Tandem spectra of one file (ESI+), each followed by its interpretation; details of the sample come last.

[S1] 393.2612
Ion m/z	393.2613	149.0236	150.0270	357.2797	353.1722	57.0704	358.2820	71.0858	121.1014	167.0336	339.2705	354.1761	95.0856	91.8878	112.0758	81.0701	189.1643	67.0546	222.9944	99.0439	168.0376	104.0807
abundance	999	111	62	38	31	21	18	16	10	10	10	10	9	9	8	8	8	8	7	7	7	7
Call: Ion formula probably C21H38NaO5+. This ion alone may not settle the call. Observed at 305 s.

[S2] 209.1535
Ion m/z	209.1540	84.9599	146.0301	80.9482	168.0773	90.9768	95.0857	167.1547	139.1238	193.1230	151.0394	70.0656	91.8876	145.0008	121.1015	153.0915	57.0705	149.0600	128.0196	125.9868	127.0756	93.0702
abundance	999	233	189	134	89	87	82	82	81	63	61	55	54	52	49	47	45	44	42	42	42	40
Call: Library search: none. No formula scored well. Losses from the precursor: C4H8 to 153.0915. Fragments with one fitting formula: 167.1547 C10H19N2+, 153.0915 C9H13O2+, 127.0756 C7H11O2+, 121.1015 C9H13+, 95.0857 C7H11+, 93.0702 C7H9+, 57.0705 C4H9+. Observed at 306 s.

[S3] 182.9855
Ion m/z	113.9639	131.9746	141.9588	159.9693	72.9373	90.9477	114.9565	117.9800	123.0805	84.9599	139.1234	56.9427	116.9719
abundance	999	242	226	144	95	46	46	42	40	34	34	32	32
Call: Likely inorganic or metal-containing ion. Confidence 0.80. Observed at 309 s.

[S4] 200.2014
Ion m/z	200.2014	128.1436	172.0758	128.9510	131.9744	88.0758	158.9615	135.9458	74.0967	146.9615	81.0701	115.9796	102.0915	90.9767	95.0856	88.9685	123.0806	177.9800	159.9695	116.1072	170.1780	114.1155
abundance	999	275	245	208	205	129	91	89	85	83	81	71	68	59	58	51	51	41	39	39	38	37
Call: Ion formula probably C12H26NO+. Observed at 310 s.

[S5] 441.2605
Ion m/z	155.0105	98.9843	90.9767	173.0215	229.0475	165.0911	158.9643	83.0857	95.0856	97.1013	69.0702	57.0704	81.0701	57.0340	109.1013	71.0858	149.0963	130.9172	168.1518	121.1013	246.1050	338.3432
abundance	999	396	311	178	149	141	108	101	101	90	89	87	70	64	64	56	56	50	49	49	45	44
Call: Tentatively the lipid LPG O-14:1 (C20H41O8P, [M+H]+). Confidence 0.61. Observed at 311 s.
Assigned peaks: 229.0475 C6H14O7P+; 173.0215 C3H10O6P+; 165.0911 C10H13O2+; 155.0105 C3H8O5P+; 149.0963 C10H13O+; 121.1013 C9H13+; 109.1013 C8H13+; 98.9843 H4O4P+; 97.1013 C7H13+; 95.0856 C7H11+; 83.0857 C6H11+; 81.0701 C6H9+; 71.0858 C5H11+; 69.0702 C5H9+; 57.0704 C4H9+; 57.0340 C3H5O+

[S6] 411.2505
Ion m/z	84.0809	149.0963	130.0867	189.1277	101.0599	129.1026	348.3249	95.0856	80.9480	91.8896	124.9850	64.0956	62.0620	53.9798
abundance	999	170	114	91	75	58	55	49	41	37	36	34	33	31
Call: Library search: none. Formula candidates: C22H31N6O2+ (score 0.46, explains 60%). Fragments with one fitting formula: 149.0963 C10H13O+, 130.0867 C6H12NO2+, 129.1026 C6H13N2O+, 101.0599 C5H9O2+, 84.0809 C5H10N+. Possible markers: 84.0809 (lysine or pipecolate immonium). Observed at 313 s.

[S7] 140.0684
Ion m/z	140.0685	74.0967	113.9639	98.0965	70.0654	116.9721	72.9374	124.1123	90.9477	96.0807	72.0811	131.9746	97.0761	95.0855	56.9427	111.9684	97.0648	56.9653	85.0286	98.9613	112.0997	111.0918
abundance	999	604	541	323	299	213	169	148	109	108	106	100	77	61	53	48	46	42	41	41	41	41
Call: Ion formula probably C5H11NNaO2+. The call may need more than this one scan. Observed at 306 s.

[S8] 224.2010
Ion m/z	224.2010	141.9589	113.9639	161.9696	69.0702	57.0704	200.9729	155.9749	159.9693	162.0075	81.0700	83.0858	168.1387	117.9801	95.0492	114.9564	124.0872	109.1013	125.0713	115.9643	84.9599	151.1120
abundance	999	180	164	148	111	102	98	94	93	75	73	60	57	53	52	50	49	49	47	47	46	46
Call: Composition C14H26NO+; not identified further. Observed at 313 s.

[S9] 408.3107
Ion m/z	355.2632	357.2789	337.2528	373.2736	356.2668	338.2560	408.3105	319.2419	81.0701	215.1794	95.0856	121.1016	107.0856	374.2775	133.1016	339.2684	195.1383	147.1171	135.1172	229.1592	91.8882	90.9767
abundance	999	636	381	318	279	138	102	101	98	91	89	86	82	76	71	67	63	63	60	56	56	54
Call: Tentatively 7alpha-hydroxy-3-oxo-5beta-cholan-24-oate, CC(CCC(=O)O)C1CCC2C3C(O)CC4CC(=O)CCC4(C)C3CCC12C or a related isomer (C24H38O4, [M+NH4]+). Class: Steroids and steroid derivatives. Confidence 0.68. Observed at 304 s.
Chance of each structure for C24H38O4 [M+NH4]+: 0.41 7alpha-hydroxy-3-oxo-5beta-cholan-24-oate, CC(CCC(=O)O)C1CCC2C3C(O)CC4CC(=O)CCC4(C)C3CCC12C; 0.24 12alpha-hydroxy-3-oxo-5beta-cholan-24-oate, CC(CCC(=O)O)C1CCC2C3CCC4CC(=O)CCC4(C)C3CC(O)C12C; 0.06 3beta-Hydroxy-11-oxo-5beta-cholan-24-oic Acid, CC(CCC(=O)O)C1CCC2C3CCC4CC(O)CCC4(C)C3C(=O)CC12C; 0.05 CC(CCC(=O)O)C1CCC2C3CC(=O)C4CC(O)CCC4(C)C3CCC12C; 0.24 something else
Assigned peaks: 408.3105 C24H42NO4+ precursor; 373.2736 C24H37O3+ (loss of H2O + NH3); 355.2632 C24H35O2+ (loss of 2 H2O + NH3); 337.2528 C24H33O+ (loss of H9NO3); 319.2419 C24H31+ (loss of H11NO4); 215.1794 C16H23+; 195.1383 C12H19O2+; 147.1171 C11H15+; 135.1172 C10H15+; 133.1016 C10H13+; 121.1016 C9H13+; 107.0856 C8H11+; 95.0856 C7H11+; 81.0701 C6H9+

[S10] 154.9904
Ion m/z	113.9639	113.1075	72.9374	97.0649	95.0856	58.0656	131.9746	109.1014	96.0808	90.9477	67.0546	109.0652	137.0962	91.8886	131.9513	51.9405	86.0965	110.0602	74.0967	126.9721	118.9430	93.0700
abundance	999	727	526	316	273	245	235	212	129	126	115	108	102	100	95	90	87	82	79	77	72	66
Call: Likely iron adduct ion: FeC4H7N2O+. A better scan would help confirm this. Confidence 0.92. Observed at 314 s.

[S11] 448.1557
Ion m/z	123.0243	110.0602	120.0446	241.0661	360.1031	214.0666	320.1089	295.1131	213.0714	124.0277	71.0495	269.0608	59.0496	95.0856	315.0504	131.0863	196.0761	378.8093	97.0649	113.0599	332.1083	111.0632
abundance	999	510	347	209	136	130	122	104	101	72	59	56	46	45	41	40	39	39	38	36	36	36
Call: Ion formula probably C26H23FNO5+. Confidence 0.72. Observed at 308 s.
Assigned peaks: 320.1089 C20H15FNO2+; 214.0666 C13H9FNO+; 213.0714 C14H10FO+; 123.0243 C7H4FO+; 120.0446 C7H6NO+; 110.0602 C6H8NO+; 95.0856 C7H11+; 71.0495 C4H7O+; 59.0496 C3H7O+

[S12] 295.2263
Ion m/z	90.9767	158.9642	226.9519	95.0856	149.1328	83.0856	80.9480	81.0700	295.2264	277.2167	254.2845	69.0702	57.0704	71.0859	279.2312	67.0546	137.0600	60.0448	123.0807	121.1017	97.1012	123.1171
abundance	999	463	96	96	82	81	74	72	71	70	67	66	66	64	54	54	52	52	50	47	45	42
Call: C18H31O3+; most likely C18H30O3 as [M+H]+. No structure assigned. Some main peaks are unassigned, so the spectrum may be mixed. Observed at 314 s.

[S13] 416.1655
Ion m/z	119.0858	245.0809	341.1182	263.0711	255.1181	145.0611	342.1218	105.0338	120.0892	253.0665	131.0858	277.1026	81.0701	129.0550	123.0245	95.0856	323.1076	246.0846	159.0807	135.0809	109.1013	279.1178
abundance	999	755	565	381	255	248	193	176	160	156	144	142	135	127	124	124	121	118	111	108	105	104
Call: Ion formula probably C26H23FNO3+. A better scan would help confirm this. Confidence 0.72. Observed at 316 s.
Assigned peaks: 341.1182 C23H17O3+ (loss of C3H6FN); 277.1026 C19H14FO+; 263.0711 C17H11O3+; 253.0665 C16H10FO2+; 159.0807 C11H11O+; 131.0858 C10H11+; 129.0550 C6H9O3+; 123.0245 C7H4FO+; 119.0858 C9H11+; 109.1013 C8H13+; 105.0338 C7H5O+; 95.0856 C7H11+; 81.0701 C6H9+

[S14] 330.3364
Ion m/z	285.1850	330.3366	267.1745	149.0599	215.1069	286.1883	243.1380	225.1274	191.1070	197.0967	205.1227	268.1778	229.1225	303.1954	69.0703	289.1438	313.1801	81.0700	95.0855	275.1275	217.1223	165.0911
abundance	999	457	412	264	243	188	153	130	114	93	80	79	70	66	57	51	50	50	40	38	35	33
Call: C20H44NO2+; most likely C20H40O2 as [M+NH4]+. No structure assigned. Some main peaks are unassigned, so the spectrum may be mixed. Observed at 305 s.

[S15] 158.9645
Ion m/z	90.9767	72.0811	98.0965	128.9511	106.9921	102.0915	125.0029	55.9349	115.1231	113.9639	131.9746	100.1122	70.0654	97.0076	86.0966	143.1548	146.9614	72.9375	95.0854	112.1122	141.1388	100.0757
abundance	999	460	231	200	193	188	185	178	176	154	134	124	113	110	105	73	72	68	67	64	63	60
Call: Likely inorganic or metal-containing ion. A better scan would help confirm this. Confidence 0.78. Observed at 314 s.

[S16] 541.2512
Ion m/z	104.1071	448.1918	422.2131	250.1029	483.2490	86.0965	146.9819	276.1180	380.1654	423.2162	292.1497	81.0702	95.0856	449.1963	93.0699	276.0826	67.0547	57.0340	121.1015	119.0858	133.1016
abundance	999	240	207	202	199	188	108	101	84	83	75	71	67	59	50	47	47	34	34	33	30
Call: [M+H]+ of C33H33FN2O4; best candidate, uncertain: atorvastatin lactone, CC(C)c1c(C(=O)Nc2ccccc2)c(-c2ccccc2)c(-c2ccc(F)cc2)n1CCC1CC(O)CC(=O)O1. A better scan would help confirm this. Confidence 0.63. Observed at 308 s.
Chance of each structure for C33H33FN2O4 [M+H]+: 0.63 atorvastatin lactone, CC(C)c1c(C(=O)Nc2ccccc2)c(-c2ccccc2)c(-c2ccc(F)cc2)n1CCC1CC(O)CC(=O)O1; 0.07 CC(C)c1c(C(=O)Nc2ccccc2)c(-c2ccccc2)c(-c2ccc(F)cc2)n1CCC(O)CC=CC(=O)O; 0.30 something else
Assigned peaks: 292.1497 C20H19FN+; 276.1180 C19H15FN+; 276.0826 C18H11FNO+; 250.1029 C17H13FN+; 104.1071 C5H14NO+; 95.0856 C7H11+; 93.0699 C7H9+; 86.0965 C5H12N+; 81.0702 C6H9+; 67.0547 C5H7+

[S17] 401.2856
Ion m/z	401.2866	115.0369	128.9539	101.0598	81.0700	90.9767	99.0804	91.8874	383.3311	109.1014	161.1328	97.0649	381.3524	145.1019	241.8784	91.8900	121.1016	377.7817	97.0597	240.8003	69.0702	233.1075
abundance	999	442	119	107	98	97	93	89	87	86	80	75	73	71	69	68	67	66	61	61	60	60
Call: C20H42NaO6+; most likely C20H42O6 as [M+Na]+. No structure assigned. A better scan would help confirm this. Confidence 0.73. Observed at 311 s.
Assigned peaks: 401.2866 C20H42NaO6+ precursor; 161.1328 C12H17+; 145.1019 C11H13+; 121.1016 C9H13+; 115.0369 C3H8NaO3+; 109.1014 C8H13+; 101.0598 C5H9O2+; 99.0804 C6H11O+; 97.0649 C6H9O+; 81.0700 C6H9+; 69.0702 C5H9+

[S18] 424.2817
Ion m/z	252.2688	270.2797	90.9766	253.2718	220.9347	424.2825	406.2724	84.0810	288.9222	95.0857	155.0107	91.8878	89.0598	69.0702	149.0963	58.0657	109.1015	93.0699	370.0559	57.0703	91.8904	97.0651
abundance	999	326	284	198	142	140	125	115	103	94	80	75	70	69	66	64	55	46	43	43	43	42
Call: Ion formula probably C20H43NO6P+. Confidence 0.69. Observed at 305 s.
Assigned peaks: 424.2825 C20H43NO6P+ precursor; 406.2724 C20H41NO5P+ (loss of H2O); 270.2797 C17H36NO+; 252.2688 C17H34N+; 155.0107 C3H8O5P+; 149.0963 C10H13O+; 109.1015 C8H13+; 97.0651 C6H9O+; 95.0857 C7H11+; 93.0699 C7H9+; 89.0598 C4H9O2+; 84.0810 C5H10N+; 69.0702 C5H9+; 58.0657 C3H8N+; 57.0703 C4H9+

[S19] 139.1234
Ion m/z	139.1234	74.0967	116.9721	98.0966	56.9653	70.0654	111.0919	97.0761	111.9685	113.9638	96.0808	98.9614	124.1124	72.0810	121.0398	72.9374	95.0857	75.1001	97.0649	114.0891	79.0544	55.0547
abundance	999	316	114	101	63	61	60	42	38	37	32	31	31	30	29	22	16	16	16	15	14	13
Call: Ion formula probably C8H15N2+. The call may need more than this one scan. Confidence 0.73. Observed at 313 s.
Assigned peaks: 139.1234 C8H15N2+ precursor; 111.0919 C6H11N2+ (loss of C2H4); 98.0966 C6H12N+ (loss of C2H3N); 97.0761 C5H9N2+ (loss of C3H6); 96.0808 C6H10N+ (loss of C2H5N); 95.0857 C7H11+ (loss of CH4N2); 79.0544 C6H7+ (loss of C2H8N2); 74.0967 C4H12N+ (loss of C4H3N); 72.0810 C4H10N+ (loss of C4H5N); 70.0654 C4H8N+ (loss of C4H7N); 55.0547 C4H7+ (loss of C4H8N2)

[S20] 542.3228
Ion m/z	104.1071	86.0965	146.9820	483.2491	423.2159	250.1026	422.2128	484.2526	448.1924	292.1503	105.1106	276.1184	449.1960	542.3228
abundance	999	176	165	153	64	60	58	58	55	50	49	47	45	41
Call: C26H50NNaO7P+; most likely C26H50NO7P as [M+Na]+. No structure assigned. Class: Glycerophospholipids. Confidence 0.92. Observed at 306 s.
Assigned peaks: 542.3228 C26H50NNaO7P+ precursor; 483.2491 C23H41NaO7P+ (loss of C3H9N); 146.9820 C2H5NaO4P+; 104.1071 C5H14NO+; 86.0965 C5H12N+

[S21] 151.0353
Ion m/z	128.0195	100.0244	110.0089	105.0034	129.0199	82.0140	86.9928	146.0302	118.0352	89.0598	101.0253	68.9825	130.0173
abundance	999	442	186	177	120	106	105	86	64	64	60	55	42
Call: Likely magnesium adduct ion: MgC5H7N2O2+. Confidence 0.79. Observed at 303 s.

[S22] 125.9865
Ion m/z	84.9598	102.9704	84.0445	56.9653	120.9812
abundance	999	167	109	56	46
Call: Likely calcium adduct ion: CaC3H4NO2+. Confidence 0.65. Observed at 308 s.

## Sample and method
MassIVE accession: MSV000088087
